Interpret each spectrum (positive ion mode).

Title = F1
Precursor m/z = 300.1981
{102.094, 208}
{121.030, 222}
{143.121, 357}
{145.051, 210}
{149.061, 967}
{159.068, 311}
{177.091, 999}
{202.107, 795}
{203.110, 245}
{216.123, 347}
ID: Not annotated. Eluted at 3.0 min.

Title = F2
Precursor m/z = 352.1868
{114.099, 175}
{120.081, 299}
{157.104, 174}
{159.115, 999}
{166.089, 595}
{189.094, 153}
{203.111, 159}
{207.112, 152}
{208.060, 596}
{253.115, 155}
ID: Tentative composition C17H26N3O5+. A better scan would help confirm this. Some main peaks are unassigned, so the spectrum may be mixed. Eluted at 2.7 min.

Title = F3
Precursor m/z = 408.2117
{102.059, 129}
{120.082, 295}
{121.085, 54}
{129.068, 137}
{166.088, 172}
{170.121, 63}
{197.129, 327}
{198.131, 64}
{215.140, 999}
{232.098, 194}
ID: Fragments: 232.098 C13H14NO3+, 215.140 C10H19N2O3+, 197.129 C10H17N2O2+, 120.082 C8H10N+. [M+H]+ of C20H29N3O6; a weak lead is Glu-Ile-Phe, CCC(C)C(NC(=O)C(N)CCC(=O)O)C(=O)NC(Cc1ccccc1)C(=O)O or something close to it. Eluted at 3.0 min.
Structure candidates for C20H29N3O6 [M+H]+, most likely first: Glu-Ile-Phe, CCC(C)C(NC(=O)C(N)CCC(=O)O)C(=O)NC(Cc1ccccc1)C(=O)O, p=0.23 | Glu-Leu-Phe, CC(C)CC(NC(=O)C(N)CCC(=O)O)C(=O)NC(Cc1ccccc1)C(=O)O, p=0.05 | not listed, p=0.72

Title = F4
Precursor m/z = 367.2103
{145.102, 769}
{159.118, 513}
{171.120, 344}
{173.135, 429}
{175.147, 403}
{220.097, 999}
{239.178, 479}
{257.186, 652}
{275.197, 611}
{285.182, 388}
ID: Ion C20H31O6+, likely [M+H]+ of C20H30O6; structure open. Eluted at 3.3 min.

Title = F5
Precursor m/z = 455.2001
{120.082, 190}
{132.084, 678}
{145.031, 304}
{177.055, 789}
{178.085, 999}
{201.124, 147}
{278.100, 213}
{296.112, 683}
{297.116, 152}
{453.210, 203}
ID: Fragments with one fitting formula: 120.082 C8H10N+. Eluted at 3.3 min.

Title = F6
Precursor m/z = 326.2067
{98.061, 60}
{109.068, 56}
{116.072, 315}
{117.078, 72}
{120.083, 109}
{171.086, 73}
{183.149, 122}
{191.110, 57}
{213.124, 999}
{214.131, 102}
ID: Ion C16H28N3O4+, likely [M+H]+ of C16H27N3O4; structure open. Eluted at 1.1 min.
Structure candidates for C16H27N3O4 [M+H]+, most likely first: Ile-Pro-Pro, CCC(C)C(N)C(=O)N1CCCC1C(=O)N1CCCC1C(=O)O, p=0.37 | Leu-Pro-Pro, CC(C)CC(N)C(=O)N1CCCC1C(=O)N1CCCC1C(=O)O, p=0.29 | not listed, p=0.34

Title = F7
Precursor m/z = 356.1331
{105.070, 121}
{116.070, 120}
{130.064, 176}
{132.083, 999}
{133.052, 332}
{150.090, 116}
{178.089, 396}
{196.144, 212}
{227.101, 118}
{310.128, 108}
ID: Fragments with one fitting formula: 116.070 C5H10NO2+, 105.070 C8H9+. Eluted at 1.2 min.

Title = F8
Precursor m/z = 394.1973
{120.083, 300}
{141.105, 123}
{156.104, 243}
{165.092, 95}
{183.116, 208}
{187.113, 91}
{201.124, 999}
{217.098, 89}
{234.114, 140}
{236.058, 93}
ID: Tentative composition C19H28N3O6+. Eluted at 3.1 min.
Structure candidates for C19H27N3O6 [M+H]+, most likely first: Asp-Leu-Phe, CC(C)CC(NC(=O)C(N)CC(=O)O)C(=O)NC(Cc1ccccc1)C(=O)O, p=0.19 | Leu-Asp-Phe, CC(C)CC(N)C(=O)NC(CC(=O)O)C(=O)NC(Cc1ccccc1)C(=O)O, p=0.06 | Asp-Ile-Phe, CCC(C)C(NC(=O)C(N)CC(=O)O)C(=O)NC(Cc1ccccc1)C(=O)O, p=0.05 | not listed, p=0.70

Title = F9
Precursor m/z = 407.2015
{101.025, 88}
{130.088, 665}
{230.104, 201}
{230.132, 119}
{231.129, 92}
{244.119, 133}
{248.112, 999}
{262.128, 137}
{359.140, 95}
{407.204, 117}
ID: Fragments with one fitting formula: 130.088 C6H12NO2+. Eluted at 2.3 min.

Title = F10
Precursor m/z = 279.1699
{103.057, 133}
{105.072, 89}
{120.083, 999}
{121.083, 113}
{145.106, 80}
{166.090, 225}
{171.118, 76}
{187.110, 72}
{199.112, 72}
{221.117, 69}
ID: Composition C15H23N2O3+; not identified further. A better scan would help confirm this. Some main peaks are unassigned, so the spectrum may be mixed. Eluted at 2.8 min.

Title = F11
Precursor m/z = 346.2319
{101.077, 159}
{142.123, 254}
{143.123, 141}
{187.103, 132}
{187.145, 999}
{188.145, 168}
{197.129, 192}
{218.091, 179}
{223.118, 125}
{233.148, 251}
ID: No annotation. Eluted at 2.9 min.

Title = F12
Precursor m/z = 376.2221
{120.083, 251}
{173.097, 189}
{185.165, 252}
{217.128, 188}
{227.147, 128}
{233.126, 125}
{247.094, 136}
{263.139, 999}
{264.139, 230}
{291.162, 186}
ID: Fragments: 291.162 C17H23O4+, 264.139 C18H18NO+, 263.139 C14H19N2O3+, 185.165 C10H21N2O+, 173.097 C12H13O+. Tentative composition C20H30N3O4+. Eluted at 3.3 min.
Structure candidates for C20H29N3O4 [M+H]+, most likely first: Leu-Pro-Phe, CC(C)CC(N)C(=O)N1CCCC1C(=O)NC(Cc1ccccc1)C(=O)O, p=0.29 | Ile-Pro-Phe, CCC(C)C(N)C(=O)N1CCCC1C(=O)NC(Cc1ccccc1)C(=O)O, p=0.09 | Ile-Phe-Pro, CCC(C)C(N)C(=O)NC(Cc1ccccc1)C(=O)N1CCCC1C(=O)O, p=0.04 | Leu-Phe-Pro, CC(C)CC(N)C(=O)NC(Cc1ccccc1)C(=O)N1CCCC1C(=O)O, p=0.03 | not listed, p=0.55

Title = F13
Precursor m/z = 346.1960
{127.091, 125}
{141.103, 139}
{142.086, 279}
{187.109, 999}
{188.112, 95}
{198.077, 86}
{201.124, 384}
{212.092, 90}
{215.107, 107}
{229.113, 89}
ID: Tentative composition C15H28N3O6+. A better scan would help confirm this. Eluted at 2.4 min.
Structure candidates for C15H27N3O6 [M+H]+, most likely first: Val-Asp-Ile, CCC(C)C(NC(=O)C(CC(=O)O)NC(=O)C(N)C(C)C)C(=O)O, p=0.07 | Leu-Asp-Val, CC(C)CC(N)C(=O)NC(CC(=O)O)C(=O)NC(C(=O)O)C(C)C, p=0.04 | Asp-Val-Leu, CC(C)CC(NC(=O)C(NC(=O)C(N)CC(=O)O)C(C)C)C(=O)O, p=0.03 | not listed, p=0.86

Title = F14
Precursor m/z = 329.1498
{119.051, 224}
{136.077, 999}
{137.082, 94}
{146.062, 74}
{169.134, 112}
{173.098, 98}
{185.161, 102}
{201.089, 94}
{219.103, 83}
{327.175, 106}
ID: Fragments: 219.103 C13H15O3+, 201.089 C8H13N2O4+, 146.062 C9H8NO+, 136.077 C8H10NO+. [M+H]+ of C18H20N2O4; a weak lead is Tyr-Phe, NC(Cc1ccc(O)cc1)C(=O)NC(Cc1ccccc1)C(=O)O or something close to it. Eluted at 2.6 min.

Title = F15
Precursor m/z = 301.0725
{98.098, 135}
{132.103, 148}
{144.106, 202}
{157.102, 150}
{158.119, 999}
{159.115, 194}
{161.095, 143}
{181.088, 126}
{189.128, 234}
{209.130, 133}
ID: Fragments with one fitting formula: 157.102 C12H13+. Eluted at 2.6 min.

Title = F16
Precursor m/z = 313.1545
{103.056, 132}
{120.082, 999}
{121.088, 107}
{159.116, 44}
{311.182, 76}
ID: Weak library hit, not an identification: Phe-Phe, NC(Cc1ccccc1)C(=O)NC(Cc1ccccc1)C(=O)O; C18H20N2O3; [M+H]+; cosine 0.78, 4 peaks. Fragments with one fitting formula: 120.082 C8H10N+. Eluted at 3.1 min.

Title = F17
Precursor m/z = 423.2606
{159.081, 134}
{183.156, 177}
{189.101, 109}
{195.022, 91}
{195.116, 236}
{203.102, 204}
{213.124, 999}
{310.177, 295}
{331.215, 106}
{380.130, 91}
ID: Peaks explained: 331.215 C18H27N4O2+, 310.177 C15H24N3O4+, 213.124 C10H17N2O3+, 159.081 C11H11O+. Tentative composition C21H35N4O5+. Eluted at 2.3 min.

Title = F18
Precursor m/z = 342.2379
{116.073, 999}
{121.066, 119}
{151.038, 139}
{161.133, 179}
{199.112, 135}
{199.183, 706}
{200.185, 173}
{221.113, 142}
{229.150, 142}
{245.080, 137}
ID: Fragment formulas: 199.183 C11H23N2O+, 199.112 C14H15O+, 161.133 C12H17+, 121.066 C8H9O+. Ion C17H32N3O4+, likely [M+H]+ of C17H31N3O4; structure open. Eluted at 2.6 min.

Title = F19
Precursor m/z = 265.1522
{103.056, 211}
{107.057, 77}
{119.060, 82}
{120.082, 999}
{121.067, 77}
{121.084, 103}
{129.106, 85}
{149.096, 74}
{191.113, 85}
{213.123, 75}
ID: Ion C14H21N2O3+, likely [M+H]+ of C14H20N2O3; structure open. A better scan would help confirm this. Eluted at 1.2 min.
Structure candidates for C14H20N2O3 [M+H]+, most likely first: Phenylalanylvaline, CC(C)C(NC(=O)C(N)Cc1ccccc1)C(=O)O, p=0.10 | not listed, p=0.90

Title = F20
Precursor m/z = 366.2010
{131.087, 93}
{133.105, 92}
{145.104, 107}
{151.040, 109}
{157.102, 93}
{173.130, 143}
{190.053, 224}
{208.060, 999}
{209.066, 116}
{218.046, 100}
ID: Tentative composition C18H28N3O5+. Eluted at 3.1 min.

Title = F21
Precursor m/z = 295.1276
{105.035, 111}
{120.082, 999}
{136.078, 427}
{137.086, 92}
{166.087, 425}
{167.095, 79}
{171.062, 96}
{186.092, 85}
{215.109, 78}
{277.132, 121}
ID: Mass differences fit C5H7NO3 to 166.087. Fragments with one fitting formula: 120.082 C8H10N+. Eluted at 1.1 min.

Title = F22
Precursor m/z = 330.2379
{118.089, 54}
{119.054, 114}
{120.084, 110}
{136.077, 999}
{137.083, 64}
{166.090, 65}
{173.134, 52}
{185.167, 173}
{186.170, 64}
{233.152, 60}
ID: Candidate ion formulas, none certain: C16H32N3O4+ (score 0.15, explains 55%). Eluted at 2.6 min.

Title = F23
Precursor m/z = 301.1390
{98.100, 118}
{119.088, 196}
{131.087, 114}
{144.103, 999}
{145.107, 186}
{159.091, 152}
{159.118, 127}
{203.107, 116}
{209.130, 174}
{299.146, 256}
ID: Candidate ion formulas, none certain: C13H21N2O6+ (score 0.10, explains 45%). Fragments with one fitting formula: 159.118 C12H15+, 144.103 C7H14NO2+. Eluted at 2.6 min.

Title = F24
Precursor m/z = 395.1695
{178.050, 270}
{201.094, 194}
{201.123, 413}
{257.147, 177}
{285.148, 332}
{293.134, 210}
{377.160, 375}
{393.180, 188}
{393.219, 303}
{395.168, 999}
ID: Unassigned. Eluted at 3.2 min.

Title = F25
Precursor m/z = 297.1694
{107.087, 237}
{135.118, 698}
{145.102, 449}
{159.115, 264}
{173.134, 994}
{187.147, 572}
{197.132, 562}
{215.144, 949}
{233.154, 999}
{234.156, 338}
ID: Ion C16H25O5+, likely [M+H]+ of C16H24O5; structure open. Eluted at 3.3 min.

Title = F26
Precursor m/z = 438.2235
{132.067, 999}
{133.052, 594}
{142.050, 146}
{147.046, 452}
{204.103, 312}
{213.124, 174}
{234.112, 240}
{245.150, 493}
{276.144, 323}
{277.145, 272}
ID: Peaks explained: 245.150 C11H21N2O4+, 132.067 C5H10NO3+. Ion C21H32N3O7+, likely [M+H]+ of C21H31N3O7; structure open. Eluted at 3.1 min.

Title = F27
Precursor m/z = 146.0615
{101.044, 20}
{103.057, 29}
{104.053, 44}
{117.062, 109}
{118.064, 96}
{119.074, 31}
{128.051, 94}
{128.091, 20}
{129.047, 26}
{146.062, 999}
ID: Mass differences fit C2H2O to 104.053, HNCO to 103.057. Fragments with one fitting formula: 128.051 C9H6N+. Eluted at 1.1 min.

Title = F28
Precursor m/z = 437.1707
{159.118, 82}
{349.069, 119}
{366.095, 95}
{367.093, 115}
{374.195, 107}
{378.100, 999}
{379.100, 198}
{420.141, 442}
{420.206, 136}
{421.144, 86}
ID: Mass differences fit C3H9N to 378.100. Fragments with one fitting formula: 159.118 C12H15+. Eluted at 3.5 min.

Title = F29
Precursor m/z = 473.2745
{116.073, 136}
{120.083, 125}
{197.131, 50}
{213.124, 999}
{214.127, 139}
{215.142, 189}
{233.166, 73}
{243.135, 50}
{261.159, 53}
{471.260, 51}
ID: Main product ions: 261.159 C15H21N2O2+, 243.135 C11H19N2O4+, 233.166 C14H21N2O+, 213.124 C10H17N2O3+. Tentative composition C25H37N4O5+. Eluted at 3.0 min.
Structure candidates for C25H36N4O5 [M+H]+, most likely first: Ile-Phe-Pro-Pro, CCC(C)C(N)C(=O)NC(Cc1ccccc1)C(=O)N1CCCC1C(=O)N1CCCC1C(=O)O, p=0.19 | CC(C)CC(N)C(=O)NC(Cc1ccccc1)C(=O)N1CCCC1C(=O)N1CCCC1C(=O)O (in silico), p=0.04 | CC(C)CC(NC(=O)C(N)Cc1ccccc1)C(=O)N1CCCC1C(=O)N1CCCC1C(=O)O (in silico), p=0.03 | not listed, p=0.74

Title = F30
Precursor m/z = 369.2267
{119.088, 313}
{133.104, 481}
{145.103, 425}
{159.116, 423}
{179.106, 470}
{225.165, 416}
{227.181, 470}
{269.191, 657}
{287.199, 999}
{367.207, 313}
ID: Fragments with one fitting formula: 145.103 C11H13+. Eluted at 3.5 min.

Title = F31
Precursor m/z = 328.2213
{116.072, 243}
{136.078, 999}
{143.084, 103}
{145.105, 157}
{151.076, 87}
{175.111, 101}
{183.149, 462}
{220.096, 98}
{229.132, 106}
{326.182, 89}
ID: Tentative composition C16H30N3O4+. The call may need more than this one scan. Eluted at 2.5 min.

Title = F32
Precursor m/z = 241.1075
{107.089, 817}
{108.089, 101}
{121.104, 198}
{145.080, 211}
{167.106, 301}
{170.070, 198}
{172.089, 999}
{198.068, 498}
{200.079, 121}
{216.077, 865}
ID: Tentative composition C13H13N4O+. Some main peaks are unassigned, so the spectrum may be mixed. Eluted at 3.3 min.

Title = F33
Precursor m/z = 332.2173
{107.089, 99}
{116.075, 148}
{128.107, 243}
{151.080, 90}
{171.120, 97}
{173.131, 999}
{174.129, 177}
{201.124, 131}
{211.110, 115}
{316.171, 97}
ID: Peaks explained: 201.124 C9H17N2O3+, 174.129 C12H16N+, 128.107 C7H14NO+. Tentative composition C15H30N3O5+. Eluted at 2.8 min.

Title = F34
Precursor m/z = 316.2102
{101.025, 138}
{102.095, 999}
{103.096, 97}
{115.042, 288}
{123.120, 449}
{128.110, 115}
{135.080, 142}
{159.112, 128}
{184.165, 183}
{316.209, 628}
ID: Fragments with one fitting formula: 101.025 C4H5O3+. Eluted at 2.3 min.

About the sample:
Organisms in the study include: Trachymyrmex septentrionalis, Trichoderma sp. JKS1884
Instrument: maXis
Extract: dichloromethane:methanol 2:1
Time: day 0
Material: fungus garden
Treatment: untreated (dry)
Study: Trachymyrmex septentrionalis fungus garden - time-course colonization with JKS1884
